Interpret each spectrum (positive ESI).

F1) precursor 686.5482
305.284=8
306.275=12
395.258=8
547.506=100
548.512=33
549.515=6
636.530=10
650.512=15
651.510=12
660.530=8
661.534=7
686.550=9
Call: Likely inorganic or metal-containing ion. Observed at 17.2 min.

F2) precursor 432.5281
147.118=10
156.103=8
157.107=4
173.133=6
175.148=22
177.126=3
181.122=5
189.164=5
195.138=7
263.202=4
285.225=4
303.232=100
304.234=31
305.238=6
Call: Low-mass fragments fit 173.133 C13H17+, 147.118 C11H15+. No formula scored well. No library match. Observed at 13.1 min.

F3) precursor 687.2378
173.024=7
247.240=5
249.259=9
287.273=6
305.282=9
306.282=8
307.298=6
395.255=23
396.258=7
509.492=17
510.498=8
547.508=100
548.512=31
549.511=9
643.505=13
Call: Tentative composition C36H40NaO12+. Some main peaks are unassigned, so the spectrum may be mixed. Observed at 17.6 min.

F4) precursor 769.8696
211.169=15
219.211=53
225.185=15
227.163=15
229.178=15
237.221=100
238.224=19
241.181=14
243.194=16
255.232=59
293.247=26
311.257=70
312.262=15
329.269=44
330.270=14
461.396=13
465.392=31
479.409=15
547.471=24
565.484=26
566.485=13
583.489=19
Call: No formula scored well. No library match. Observed at 10.4 min.

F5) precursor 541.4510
337.264=10 = C23H33N2+
338.267=6
541.450=100 = C38H57N2+ (precursor)
Call: Ion C38H57N2+, likely [M+H]+ of C38H56N2; structure open. This scan alone may not settle the call. Observed at 15.8 min.
Ranked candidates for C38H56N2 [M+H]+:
  Sandacrabin A, CC(C)=CCCC(C)=CCCC(C)=CCn1c(C=C(C)CCC=C(C)CCC=C(C)C)nc2cc(C)c(C)cc21, p=35%
  none of these, p=65%

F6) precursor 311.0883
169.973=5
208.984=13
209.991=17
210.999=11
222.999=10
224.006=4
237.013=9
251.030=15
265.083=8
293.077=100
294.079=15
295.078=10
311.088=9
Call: Ranked ion formulas (unconfirmed): C13H15N2O7+ (score 0.48, explains 77%). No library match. Observed at 12.1 min.

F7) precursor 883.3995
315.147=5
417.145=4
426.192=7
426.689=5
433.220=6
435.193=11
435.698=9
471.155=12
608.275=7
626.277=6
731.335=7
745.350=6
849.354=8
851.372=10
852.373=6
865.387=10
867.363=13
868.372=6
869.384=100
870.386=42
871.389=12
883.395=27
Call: Mass differences fit H2O to 865.387, CH4O to 851.372. No formula scored well. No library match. Observed at 8.4 min.

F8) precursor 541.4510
337.262=18 = C23H33N2+
338.268=5
541.450=100 = C38H57N2+ (precursor)
Call: Ion C38H57N2+, likely [M+H]+ of C38H56N2; structure open. This scan alone may not settle the call. Observed at 15.8 min.
Ranked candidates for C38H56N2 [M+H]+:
  Sandacrabin A, CC(C)=CCCC(C)=CCCC(C)=CCn1c(C=C(C)CCC=C(C)CCC=C(C)C)nc2cc(C)c(C)cc21, p=35%
  none of these, p=65%

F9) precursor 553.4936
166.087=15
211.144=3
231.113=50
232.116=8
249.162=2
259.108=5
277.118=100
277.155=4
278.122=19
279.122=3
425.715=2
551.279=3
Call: Ranked ion formulas (unconfirmed): C33H65N2O4+ (score 0.21, explains 56%). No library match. Observed at 3.7 min.

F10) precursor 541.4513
200.135=5
313.275=10 = C22H35N+•
331.286=9
337.263=64 = C23H33N2+
338.267=10
339.270=4
353.268=11
524.381=6
541.450=100 = C38H57N2+ (precursor)
Call: Ion C38H57N2+, likely [M+H]+ of C38H56N2; structure open. This scan alone may not settle the call. Observed at 15.9 min.
Ranked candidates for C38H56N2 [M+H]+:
  Sandacrabin A, CC(C)=CCCC(C)=CCCC(C)=CCn1c(C=C(C)CCC=C(C)CCC=C(C)C)nc2cc(C)c(C)cc21, p=35%
  none of these, p=65%

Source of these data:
Organism or sample type: Sorangium cellulosum
Acquired on: maXis 4G
Study design: Method development for SPL-MS2, a data acquisition approach for LC-MS2 of myxobacterial extracts, compared with standard auto-MS2. Two Sorangium cellulosum strains were grown in several media, and extracts pooled from three biological replicates were measured in technical triplicate, together with medium blanks.
Sample metadata: medium: M medium; strain: So ce38; extract: culture extract; method: SPL-MS2
Study: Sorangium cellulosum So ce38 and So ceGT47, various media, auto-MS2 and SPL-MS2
